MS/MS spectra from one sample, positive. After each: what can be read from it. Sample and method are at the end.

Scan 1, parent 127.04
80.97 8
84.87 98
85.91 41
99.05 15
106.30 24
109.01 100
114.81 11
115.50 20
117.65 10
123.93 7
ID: Ion formula probably C6H7O3+. The call may need more than this one scan. Retention 13.2 min. Collision energy 35.

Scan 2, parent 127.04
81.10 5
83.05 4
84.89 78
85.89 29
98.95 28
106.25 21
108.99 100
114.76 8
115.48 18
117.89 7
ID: Ion formula probably C6H7O3+. The call may need more than this one scan. Retention 13.0 min. Collision energy 35.

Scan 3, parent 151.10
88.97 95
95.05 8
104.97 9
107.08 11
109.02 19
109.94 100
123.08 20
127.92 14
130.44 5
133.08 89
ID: Ion formula probably C6H15O4+. The call may need more than this one scan. Retention 12.7 min. Collision energy 35.

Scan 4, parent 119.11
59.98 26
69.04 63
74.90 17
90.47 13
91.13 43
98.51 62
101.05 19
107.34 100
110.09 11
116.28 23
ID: Ion formula probably C6H15O2+. The call may need more than this one scan. Retention 13.3 min. Collision energy 35.

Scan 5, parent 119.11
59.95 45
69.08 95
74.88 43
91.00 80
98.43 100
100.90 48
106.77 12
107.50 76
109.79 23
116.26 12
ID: Ion formula probably C6H15O2+. The call may need more than this one scan. Retention 12.8 min. Collision energy 35.

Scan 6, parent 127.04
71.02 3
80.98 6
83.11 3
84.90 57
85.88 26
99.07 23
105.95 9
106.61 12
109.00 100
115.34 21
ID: Ion formula probably C6H7O3+. The call may need more than this one scan. Retention 12.7 min. Collision energy 35.

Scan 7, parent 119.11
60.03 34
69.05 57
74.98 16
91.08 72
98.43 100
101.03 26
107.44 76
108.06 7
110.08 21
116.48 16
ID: Ion formula probably C6H15O2+. The call may need more than this one scan. Retention 13.3 min. Collision energy 35.

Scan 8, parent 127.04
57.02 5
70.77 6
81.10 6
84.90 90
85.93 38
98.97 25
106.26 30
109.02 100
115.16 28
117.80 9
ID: Ion formula probably C6H7O3+. The call may need more than this one scan. Retention 13.3 min. Collision energy 35.

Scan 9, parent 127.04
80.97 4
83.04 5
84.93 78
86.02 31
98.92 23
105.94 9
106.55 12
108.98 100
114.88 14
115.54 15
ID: Ion formula probably C6H7O3+. The call may need more than this one scan. Retention 13.1 min. Collision energy 35.

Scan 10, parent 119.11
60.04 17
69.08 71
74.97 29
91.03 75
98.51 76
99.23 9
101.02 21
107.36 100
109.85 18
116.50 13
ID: Ion formula probably C6H15O2+. The call may need more than this one scan. Retention 13.0 min. Collision energy 35.

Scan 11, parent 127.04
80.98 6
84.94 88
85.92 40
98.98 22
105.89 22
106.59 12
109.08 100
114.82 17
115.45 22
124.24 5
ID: Ion formula probably C6H7O3+. The call may need more than this one scan. Retention 13.5 min. Collision energy 35.

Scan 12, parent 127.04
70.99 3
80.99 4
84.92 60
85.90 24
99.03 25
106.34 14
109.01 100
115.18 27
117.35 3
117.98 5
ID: Ion formula probably C6H7O3+. The call may need more than this one scan. Retention 12.8 min. Collision energy 35.

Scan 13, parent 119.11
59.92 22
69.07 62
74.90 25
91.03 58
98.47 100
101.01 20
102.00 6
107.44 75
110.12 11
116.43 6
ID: Ion formula probably C6H15O2+. The call may need more than this one scan. Retention 13.1 min. Collision energy 35.

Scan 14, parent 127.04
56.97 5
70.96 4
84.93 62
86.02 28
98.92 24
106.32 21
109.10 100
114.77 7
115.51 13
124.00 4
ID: Ion formula probably C6H7O3+. The call may need more than this one scan. Retention 12.8 min. Collision energy 35.

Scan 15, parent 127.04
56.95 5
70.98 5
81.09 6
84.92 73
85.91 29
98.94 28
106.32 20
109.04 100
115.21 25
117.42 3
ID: Ion formula probably C6H7O3+. The call may need more than this one scan. Retention 12.8 min. Collision energy 35.

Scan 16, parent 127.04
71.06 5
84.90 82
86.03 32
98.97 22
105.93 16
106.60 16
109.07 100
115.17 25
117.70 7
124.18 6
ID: Ion formula probably C6H7O3+. The call may need more than this one scan. Retention 13.4 min. Collision energy 35.

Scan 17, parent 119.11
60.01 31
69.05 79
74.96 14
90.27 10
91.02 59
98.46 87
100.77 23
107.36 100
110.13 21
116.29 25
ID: Ion formula probably C6H15O2+. The call may need more than this one scan. Retention 13.2 min. Collision energy 35.

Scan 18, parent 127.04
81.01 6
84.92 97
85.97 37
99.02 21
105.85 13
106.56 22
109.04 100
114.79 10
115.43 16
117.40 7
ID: Ion formula probably C6H7O3+. The call may need more than this one scan. Retention 13.4 min. Collision energy 35.

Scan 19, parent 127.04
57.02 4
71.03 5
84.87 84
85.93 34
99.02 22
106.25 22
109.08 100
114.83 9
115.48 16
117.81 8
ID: Ion formula probably C6H7O3+. The call may need more than this one scan. Retention 13.3 min. Collision energy 35.

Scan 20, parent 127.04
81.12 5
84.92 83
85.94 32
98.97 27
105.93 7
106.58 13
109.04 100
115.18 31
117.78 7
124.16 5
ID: Ion formula probably C6H7O3+. The call may need more than this one scan. Retention 12.9 min. Collision energy 35.

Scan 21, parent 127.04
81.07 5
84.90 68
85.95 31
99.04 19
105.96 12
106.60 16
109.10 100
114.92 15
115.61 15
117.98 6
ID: Ion formula probably C6H7O3+. The call may need more than this one scan. Retention 13.0 min. Collision energy 35.

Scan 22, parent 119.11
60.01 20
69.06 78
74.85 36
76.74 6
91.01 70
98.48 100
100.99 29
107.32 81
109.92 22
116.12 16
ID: Ion formula probably C6H15O2+. The call may need more than this one scan. Retention 12.8 min. Collision energy 35.

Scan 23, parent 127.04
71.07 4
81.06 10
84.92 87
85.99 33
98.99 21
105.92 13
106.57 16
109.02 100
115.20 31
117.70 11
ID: Ion formula probably C6H7O3+. The call may need more than this one scan. Retention 13.2 min. Collision energy 35.

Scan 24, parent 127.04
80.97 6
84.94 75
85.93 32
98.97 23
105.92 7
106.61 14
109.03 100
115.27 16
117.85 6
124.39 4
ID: Ion formula probably C6H7O3+. The call may need more than this one scan. Retention 12.9 min. Collision energy 35.

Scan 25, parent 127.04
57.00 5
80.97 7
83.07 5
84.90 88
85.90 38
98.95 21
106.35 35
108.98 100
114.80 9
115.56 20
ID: Ion formula probably C6H7O3+. The call may need more than this one scan. Retention 13.4 min. Collision energy 35.

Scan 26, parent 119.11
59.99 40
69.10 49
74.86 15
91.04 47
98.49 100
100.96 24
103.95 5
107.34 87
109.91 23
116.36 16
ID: Ion formula probably C6H15O2+. The call may need more than this one scan. Retention 13.4 min. Collision energy 35.

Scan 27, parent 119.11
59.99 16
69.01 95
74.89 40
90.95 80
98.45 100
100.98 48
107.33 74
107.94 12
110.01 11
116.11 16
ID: Ion formula probably C6H15O2+. The call may need more than this one scan. Retention 12.7 min. Collision energy 35.

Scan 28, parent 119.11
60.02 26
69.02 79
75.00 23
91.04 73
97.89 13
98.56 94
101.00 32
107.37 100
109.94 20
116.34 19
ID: Ion formula probably C6H15O2+. The call may need more than this one scan. Retention 13.0 min. Collision energy 35.

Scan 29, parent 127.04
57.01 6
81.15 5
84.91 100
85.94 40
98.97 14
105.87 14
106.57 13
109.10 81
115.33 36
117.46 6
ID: Ion formula probably C6H7O3+. The call may need more than this one scan. Retention 13.5 min. Collision energy 35.

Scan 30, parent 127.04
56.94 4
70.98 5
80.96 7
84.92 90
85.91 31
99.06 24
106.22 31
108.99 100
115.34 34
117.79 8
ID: Ion formula probably C6H7O3+. The call may need more than this one scan. Retention 13.2 min. Collision energy 35.

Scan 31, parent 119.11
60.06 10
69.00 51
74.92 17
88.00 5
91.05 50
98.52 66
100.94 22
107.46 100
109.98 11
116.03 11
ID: Ion formula probably C6H15O2+. The call may need more than this one scan. Retention 13.0 min. Collision energy 35.

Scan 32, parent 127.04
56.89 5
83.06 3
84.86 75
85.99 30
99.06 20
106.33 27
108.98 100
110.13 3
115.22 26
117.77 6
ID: Ion formula probably C6H7O3+. The call may need more than this one scan. Retention 13.0 min. Collision energy 35.

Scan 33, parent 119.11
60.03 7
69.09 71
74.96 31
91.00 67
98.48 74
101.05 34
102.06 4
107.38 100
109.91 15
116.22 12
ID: Ion formula probably C6H15O2+. The call may need more than this one scan. Retention 12.8 min. Collision energy 35.

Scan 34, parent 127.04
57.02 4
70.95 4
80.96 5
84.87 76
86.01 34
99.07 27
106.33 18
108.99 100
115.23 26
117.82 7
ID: Ion formula probably C6H7O3+. The call may need more than this one scan. Retention 13.1 min. Collision energy 35.

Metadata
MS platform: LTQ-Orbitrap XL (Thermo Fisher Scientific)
Sample: a blank or control run
Study: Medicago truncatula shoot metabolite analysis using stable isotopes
